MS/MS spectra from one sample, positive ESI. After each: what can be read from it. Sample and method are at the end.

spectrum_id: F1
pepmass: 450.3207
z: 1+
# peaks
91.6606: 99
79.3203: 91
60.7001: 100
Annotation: Tentative composition C26H44NO5+. A better scan would help confirm this. Some main peaks are unassigned, so the spectrum may be mixed. Retention time: 95 s. CE 50.

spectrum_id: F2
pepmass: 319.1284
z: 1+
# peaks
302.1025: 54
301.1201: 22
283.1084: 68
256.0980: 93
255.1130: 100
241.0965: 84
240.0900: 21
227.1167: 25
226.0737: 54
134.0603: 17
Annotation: C16H19N2O5+; most likely C16H18N2O5 as [M+H]+. No structure assigned. (p = 0.86). Retention time: 95 s. CE 50.
Chance of each structure for C16H18N2O5 [M+H]+: C=CC1=C(C)C(=O)NC1=CC1(O)NC(=O)C(CCC(=O)O)=C1C (0.16) | C=CC1=C(C)C(=O)NC1(O)C=C1NC(=O)C(CCC(=O)O)=C1C (0.15) | C=CC1=C(C)C(O)(C=C2NC(=O)C(CCC(=O)O)=C2C)NC1=O (0.12) | C=CC1=C(C)C(=CC2(O)NC(=O)C(CCC(=O)O)=C2C)NC1=O (0.12) | none of these (0.45)

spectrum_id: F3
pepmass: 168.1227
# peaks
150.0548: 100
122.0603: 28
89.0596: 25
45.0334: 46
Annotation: The ion is C6H18NO4+. A better scan would help confirm this. Some main peaks are unassigned, so the spectrum may be mixed. Retention time: 95 s. CE 50.

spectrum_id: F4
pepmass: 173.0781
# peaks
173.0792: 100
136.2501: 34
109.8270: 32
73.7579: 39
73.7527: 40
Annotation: The ion is C6H14NaO4+. This ion alone may not settle the call. Retention time: 95 s. CE 50.

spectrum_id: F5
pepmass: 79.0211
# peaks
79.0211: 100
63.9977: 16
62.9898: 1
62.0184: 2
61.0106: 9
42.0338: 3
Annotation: [M+H]+ of C2H6OS; probably Dimethyl sulfoxide, C[S+](C)[O-] or a near isomer. (p = 0.86). Retention time: 95 s. CE 50.
Chance of each structure for C2H6OS [M+H]+: Dimethyl sulfoxide, C[S+](C)[O-] (0.45) | none of these (0.55)

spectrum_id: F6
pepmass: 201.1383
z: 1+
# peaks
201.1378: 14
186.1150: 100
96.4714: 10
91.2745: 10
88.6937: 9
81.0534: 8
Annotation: C13H17N2+; most likely C13H16N2 as [M+H]+. No structure assigned. A better scan would help confirm this. (p = 0.79). Retention time: 95 s. CE 50.
Chance of each structure for C13H18N2O [M+H-H2O]+: 5-MeO-DMT, COc1ccc2[nH]cc(CCN(C)C)c2c1 (0.13) | none of these (0.87)

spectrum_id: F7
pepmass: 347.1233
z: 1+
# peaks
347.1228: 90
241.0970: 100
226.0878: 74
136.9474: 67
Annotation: The ion is C17H19N2O6+. A better scan would help confirm this. Retention time: 95 s. CE 50.

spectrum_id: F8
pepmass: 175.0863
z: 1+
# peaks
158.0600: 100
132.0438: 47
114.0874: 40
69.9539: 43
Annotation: C10H11N2O+; most likely C10H10N2O as [M+H]+. No structure assigned. (p = 0.78). Retention time: 96 s. CE 50.
Chance of each structure for C10H10N2O [M+H]+: (5-(pyridin-3-yl)furan-2-yl)methanamine, NCc1ccc(-c2cccnc2)o1 (0.07) | 2-amino-2-methyl-3H-1-benzofuran-7-carbonitrile, CC1(N)Cc2cccc(C#N)c2O1 (0.04) | 2-ethylidene-1H-quinazolin-4-one, CC=C1NC(=O)c2ccccc2N1 (0.04) | none of these (0.85)

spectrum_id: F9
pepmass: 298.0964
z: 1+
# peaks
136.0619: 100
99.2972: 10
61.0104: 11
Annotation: The ion is C11H16N5O3S+. (p = 0.99). Retention time: 96 s. CE 50.

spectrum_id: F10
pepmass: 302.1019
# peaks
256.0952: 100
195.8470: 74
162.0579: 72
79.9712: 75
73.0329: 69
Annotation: Tentative composition C16H16NO5+. This ion alone may not settle the call. Some main peaks are unassigned, so the spectrum may be mixed. Retention time: 96 s. CE 50.

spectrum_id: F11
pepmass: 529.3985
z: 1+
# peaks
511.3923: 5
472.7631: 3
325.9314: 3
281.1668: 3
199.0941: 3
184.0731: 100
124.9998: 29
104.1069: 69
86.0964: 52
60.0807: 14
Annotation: Small ions: 104.1069 C5H14NO+, 86.0964 C5H12N+, 60.0807 C3H10N+. Commonly read as 104.1069 (choline), though other structures fit. Retention time: 96 s. CE 50.

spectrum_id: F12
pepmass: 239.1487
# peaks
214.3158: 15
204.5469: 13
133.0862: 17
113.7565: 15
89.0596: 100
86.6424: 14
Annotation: C10H23O6+; most likely C10H22O6 as [M+H]+. No structure assigned. A better scan would help confirm this. (p = 0.82). Retention time: 96 s. CE 50.
Chance of each structure for C10H22O6 [M+H]+: pentaethylene glycol, OCCOCCOCCOCCOCCO (0.43) | COCC(O)COCCOCCOCCO (0.03) | none of these (0.54)

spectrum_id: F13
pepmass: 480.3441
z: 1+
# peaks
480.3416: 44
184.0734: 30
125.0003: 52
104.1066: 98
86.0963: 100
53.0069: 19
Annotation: C24H51NO6P+; most likely C24H50NO6P as [M+H]+. No structure assigned. Class: Glycerophospholipids. (p = 0.80). Retention time: 96 s. CE 50.

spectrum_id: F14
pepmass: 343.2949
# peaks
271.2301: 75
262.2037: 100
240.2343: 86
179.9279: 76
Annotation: Tentative composition C19H39N2O3+. Retention time: 96 s. CE 50.

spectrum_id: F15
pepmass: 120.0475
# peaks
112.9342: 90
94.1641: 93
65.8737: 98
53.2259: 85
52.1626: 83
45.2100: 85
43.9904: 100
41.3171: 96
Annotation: The ion is C4H10NOS+. This ion alone may not settle the call. Some main peaks are unassigned, so the spectrum may be mixed. Retention time: 97 s. CE 50.

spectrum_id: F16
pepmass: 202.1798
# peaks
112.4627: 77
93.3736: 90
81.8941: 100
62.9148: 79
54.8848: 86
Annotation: The ion is C11H24NO2+. A better scan would help confirm this. Some main peaks are unassigned, so the spectrum may be mixed. Retention time: 97 s. CE 50.

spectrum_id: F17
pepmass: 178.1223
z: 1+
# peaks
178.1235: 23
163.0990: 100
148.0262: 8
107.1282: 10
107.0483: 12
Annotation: C11H16NO+; most likely C11H15NO as [M+H]+. No structure assigned. (p = 0.80). Retention time: 97 s. CE 50.

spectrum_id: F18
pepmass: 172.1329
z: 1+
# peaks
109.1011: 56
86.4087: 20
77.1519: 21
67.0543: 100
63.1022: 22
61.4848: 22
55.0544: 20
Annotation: The ion is C9H18NO2+. (p = 1.00). Retention time: 97 s. CE 50.

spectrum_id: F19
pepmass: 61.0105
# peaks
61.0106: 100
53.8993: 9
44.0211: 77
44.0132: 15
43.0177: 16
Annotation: The ion is C2H5S+. This ion alone may not settle the call. The spectrum may be mixed. Retention time: 97 s. CE 50.

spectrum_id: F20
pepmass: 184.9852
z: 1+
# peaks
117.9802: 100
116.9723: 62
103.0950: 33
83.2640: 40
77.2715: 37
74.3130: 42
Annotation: Likely inorganic or metal-containing ion. A better scan would help confirm this. (p = 0.78). Retention time: 98 s. CE 50.

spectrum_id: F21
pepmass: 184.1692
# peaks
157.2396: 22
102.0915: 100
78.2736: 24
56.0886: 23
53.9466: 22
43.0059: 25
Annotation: C11H22NO+; most likely C11H21NO as [M+H]+. No structure assigned. (p = 0.91). Retention time: 98 s. CE 50.

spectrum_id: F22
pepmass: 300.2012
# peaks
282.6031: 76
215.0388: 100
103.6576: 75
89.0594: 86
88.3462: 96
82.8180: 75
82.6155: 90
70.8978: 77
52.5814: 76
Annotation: The ion is C12H30NO7+. A better scan would help confirm this. Some main peaks are unassigned, so the spectrum may be mixed. Retention time: 98 s. CE 50.

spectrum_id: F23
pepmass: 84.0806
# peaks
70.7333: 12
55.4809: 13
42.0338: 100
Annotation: The ion is C5H10N+. A better scan would help confirm this. (p = 0.98). Retention time: 98 s. CE 50.

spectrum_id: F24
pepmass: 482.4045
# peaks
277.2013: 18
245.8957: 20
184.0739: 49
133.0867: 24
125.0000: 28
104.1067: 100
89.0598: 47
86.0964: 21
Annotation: Small ions: 104.1067 C5H14NO+, 89.0598 C4H9O2+, 86.0964 C5H12N+. Commonly read as 104.1067 (choline), 89.0598 (polyethylene glycol unit), though other structures fit. The spectrum may be mixed. Retention time: 99 s. CE 50.

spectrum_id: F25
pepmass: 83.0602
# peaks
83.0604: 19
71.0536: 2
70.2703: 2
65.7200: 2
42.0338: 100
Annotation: The ion is C4H7N2+. (p = 0.98). Retention time: 99 s. CE 50.

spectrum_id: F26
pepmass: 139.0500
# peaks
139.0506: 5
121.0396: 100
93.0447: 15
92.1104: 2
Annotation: C6H7N2O2+; most likely C6H6N2O2 as [M+H]+. No structure assigned. (p = 0.88). Retention time: 99 s. CE 50.
Chance of each structure for C6H6N2O2 [M+H]+: Nicoxamat, O=C(NO)c1cccnc1 (0.35) | Urocanic acid, O=C(O)C=Cc1cnc[nH]1 (0.11) | none of these (0.54)

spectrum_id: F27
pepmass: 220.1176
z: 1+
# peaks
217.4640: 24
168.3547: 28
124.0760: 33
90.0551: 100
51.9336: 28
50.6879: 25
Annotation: [M+H]+ of C9H17NO5; best candidate, uncertain: pantothenic acid, CC(C)(CO)C(O)C(=O)NCCC(=O)O. (p = 0.51). Retention time: 99 s. CE 50.
Chance of each structure for C9H17NO5 [M+H]+: pantothenic acid, CC(C)(CO)C(O)C(=O)NCCC(=O)O (0.51) | COC(=O)CNC(=O)C(O)C(C)(C)CO (0.04) | none of these (0.45)

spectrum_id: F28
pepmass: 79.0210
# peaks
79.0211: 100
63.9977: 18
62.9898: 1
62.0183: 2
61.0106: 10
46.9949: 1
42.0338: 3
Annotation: Likely Dimethyl sulfoxide, C[S+](C)[O-] (C2H6OS, [M+H]+). (p = 0.77). Retention time: 100 s. CE 50.
Chance of each structure for C2H6OS [M+H]+: Dimethyl sulfoxide, C[S+](C)[O-] (0.77) | none of these (0.23)

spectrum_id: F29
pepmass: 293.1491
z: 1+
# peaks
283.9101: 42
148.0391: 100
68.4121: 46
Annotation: Tentative composition C15H21N2O4+. A better scan would help confirm this. (p = 0.87). Retention time: 100 s. CE 50.

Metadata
MS platform: Thermo Orbitrap Exploris 240
Run type: pooled QC
Sample: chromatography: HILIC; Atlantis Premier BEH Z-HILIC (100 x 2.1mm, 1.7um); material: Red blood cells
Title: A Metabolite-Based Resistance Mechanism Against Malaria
